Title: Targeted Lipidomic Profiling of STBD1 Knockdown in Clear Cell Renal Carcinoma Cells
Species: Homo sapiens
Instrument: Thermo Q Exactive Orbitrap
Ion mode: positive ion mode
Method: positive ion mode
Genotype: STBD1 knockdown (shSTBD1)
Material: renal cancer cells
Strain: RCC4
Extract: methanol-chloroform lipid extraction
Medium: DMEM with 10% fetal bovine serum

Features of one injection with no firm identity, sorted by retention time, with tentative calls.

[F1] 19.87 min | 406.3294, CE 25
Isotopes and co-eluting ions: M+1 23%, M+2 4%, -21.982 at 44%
80.9482[7], 83.9810[6], 106.8651[6], 109.8652[7], 143.1494[6]
360.3253[71] (C22H43NNaO+ loss of CH2O2), 406.3294[100] (C23H45NNaO3+ precursor)
-> Ion formula probably C23H45NNaO3+. This scan alone may not settle the call. Confidence 0.82.
Structure candidates for C23H45NO3 [M+Na]+, most likely first: Serinolamide A, CCCCCCCCCCCCCC=CCCC(=O)N(C)C(CO)COC 14%; other 86%

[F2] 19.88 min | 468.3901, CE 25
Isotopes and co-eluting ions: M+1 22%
80.9489[20], 89.0605[100], 133.0862[67], 168.1036[24] (C9H14NO2+), 177.1133[25]
242.2052[22] (C18H26+•), 283.1759[75] (C12H27O7+ loss of C12H27N), 290.2904[20], 314.9990[21], 403.1722[19]
-> Ion formula probably C24H54NO7+. Class: Organooxygen compounds. Confidence 0.77.

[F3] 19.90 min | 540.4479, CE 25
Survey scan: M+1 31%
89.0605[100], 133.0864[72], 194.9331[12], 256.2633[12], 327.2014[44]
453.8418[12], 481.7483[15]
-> Tentatively CCCCCCCCCCCCCCOCCOCCOCCOCCOCCOCCOCCO or a related isomer (C28H58O8, [M+NH4]+). Class: Organooxygen compounds. Confidence 0.58.
Structure candidates for C28H58O8 [M+NH4]+, most likely first: CCCCCCCCCCCCCCOCCOCCOCCOCCOCCOCCOCCO 58%; other 42%

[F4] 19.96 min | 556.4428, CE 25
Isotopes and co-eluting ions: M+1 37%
77.0125[13], 89.0604[100] (C4H9O2+), 111.0985[14], 133.0859[83] (C6H13O3+), 177.1123[31] (C8H17O4+)
177.7919[15], 283.2614[15], 290.2004[14], 371.2281[33], 377.3167[12]
504.4027[15]
-> Likely Octaethylene glycol monododecyl ether, CCCCCCCCCCCCOCCOCCOCCOCCOCCOCCOCCOCCO or a close isomer (C28H58O9, [M+NH4]+). Class: Organooxygen compounds. Confidence 0.73.
Structure candidates for C28H58O9 [M+NH4]+, most likely first: Octaethylene glycol monododecyl ether, CCCCCCCCCCCCOCCOCCOCCOCCOCCOCCOCCOCCO 73%; other 27%

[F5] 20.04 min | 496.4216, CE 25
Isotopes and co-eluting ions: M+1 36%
89.0607[100], 133.0862[56], 221.1487[17], 283.1760[80] (C12H27O7+), 326.8298[17]
406.4504[18]
-> Likely formula C26H54O7 ([M+NH4]+, ion C26H58NO7+). Confidence 0.89.
Structure candidates for C26H54O7 [M+NH4]+, most likely first: 3,6,9,12,15,18-Hexaoxadotriacontan-1-ol, CCCCCCCCCCCCCCOCCOCCOCCOCCOCCOCCO 30%; CCCCCCCCCCCCC(C)OCCOCCOCCOCCOCCOCCO (in silico) 7%; other 63%

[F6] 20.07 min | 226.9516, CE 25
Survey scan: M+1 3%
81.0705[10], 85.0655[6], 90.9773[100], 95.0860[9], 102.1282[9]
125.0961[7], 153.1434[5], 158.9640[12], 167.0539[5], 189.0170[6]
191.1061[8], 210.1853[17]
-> Probably not a sample metabolite as such: salt cluster ion, C3HO4F3Na3+. Confidence 0.97.

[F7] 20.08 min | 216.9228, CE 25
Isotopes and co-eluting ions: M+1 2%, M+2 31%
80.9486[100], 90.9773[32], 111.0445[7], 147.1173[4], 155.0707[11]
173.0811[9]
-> Probably not a sample metabolite as such: salt cluster ion, C2H2O4ClNa4+. Confidence 0.97.

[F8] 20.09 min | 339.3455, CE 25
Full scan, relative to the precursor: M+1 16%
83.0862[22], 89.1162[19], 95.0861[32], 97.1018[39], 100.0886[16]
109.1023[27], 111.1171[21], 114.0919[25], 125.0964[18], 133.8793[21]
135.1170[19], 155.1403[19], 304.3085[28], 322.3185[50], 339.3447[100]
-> Composition C22H44NO+; not identified further. Class: Fatty Acyls. The selected precursor is its M+1 isotope peak. Confidence 0.98.

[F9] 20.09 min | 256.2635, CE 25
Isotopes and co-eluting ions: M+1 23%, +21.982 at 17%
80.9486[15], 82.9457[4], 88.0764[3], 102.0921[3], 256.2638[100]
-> Composition C16H34NO+; not identified further. This scan alone may not settle the call.

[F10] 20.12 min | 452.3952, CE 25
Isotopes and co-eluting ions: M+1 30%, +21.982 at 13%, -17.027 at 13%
84.0410[13], 89.0605[64], 102.1282[100], 133.0862[50], 177.1122[15]
239.1497[50] (C10H23O6+)
-> Ion formula probably C24H54NO6+. Confidence 0.85.

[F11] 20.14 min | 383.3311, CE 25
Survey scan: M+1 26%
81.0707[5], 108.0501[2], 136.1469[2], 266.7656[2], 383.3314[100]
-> Ion formula probably C27H43O+.

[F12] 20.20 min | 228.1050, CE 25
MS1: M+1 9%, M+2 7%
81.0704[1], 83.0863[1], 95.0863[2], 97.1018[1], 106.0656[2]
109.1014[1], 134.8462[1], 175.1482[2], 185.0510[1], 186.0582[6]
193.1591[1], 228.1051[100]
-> Losses from the precursor: C3H6 to 186.0582. Small ions: 109.1014 C8H13+, 106.0656 C7H8N+, 97.1018 C7H13+, 95.0863 C7H11+, 83.0863 C6H11+, 81.0704 C6H9+. Formula: undetermined. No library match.

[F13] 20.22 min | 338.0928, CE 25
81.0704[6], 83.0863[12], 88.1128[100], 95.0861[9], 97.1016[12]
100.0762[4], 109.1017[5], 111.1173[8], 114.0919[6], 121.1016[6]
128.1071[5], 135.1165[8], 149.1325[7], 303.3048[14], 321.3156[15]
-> Small ions: 121.1016 C9H13+, 114.0919 C6H12NO+, 111.1173 C8H15+, 97.1016 C7H13+, 95.0861 C7H11+, 88.1128 C5H14N+, 83.0863 C6H11+, 81.0704 C6H9+. Formula: undetermined. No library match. The spectrum may be mixed.

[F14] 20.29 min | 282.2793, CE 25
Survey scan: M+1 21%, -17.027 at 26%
80.9486[36], 83.0863[19] (C6H11+ loss of C12H25NO), 95.0863[12] (C7H11+ loss of C11H25NO), 97.1020[12] (C7H13+ loss of C11H23NO), 111.1176[12] (C8H15+ loss of C10H21NO)
114.0919[10] (C6H12NO+ loss of C12H24), 121.1010[12] (C9H13+ loss of C9H23NO), 241.9870[39], 247.2418[11], 265.2531[18] (C18H33O+ loss of NH3)
282.2795[100] (C18H36NO+ precursor)
-> Composition C18H36NO+; not identified further. Confidence 0.99.

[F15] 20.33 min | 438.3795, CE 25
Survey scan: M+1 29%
80.9485[22], 88.1126[27], 89.0603[92], 98.8887[24], 102.1283[90]
127.1495[22] (C9H19+), 133.0860[100], 151.0966[25] (C6H15O4+), 151.9051[22], 204.0058[21]
239.1485[95]
-> Ion formula probably C23H52NO6+. Class: Organooxygen compounds. Confidence 0.86.
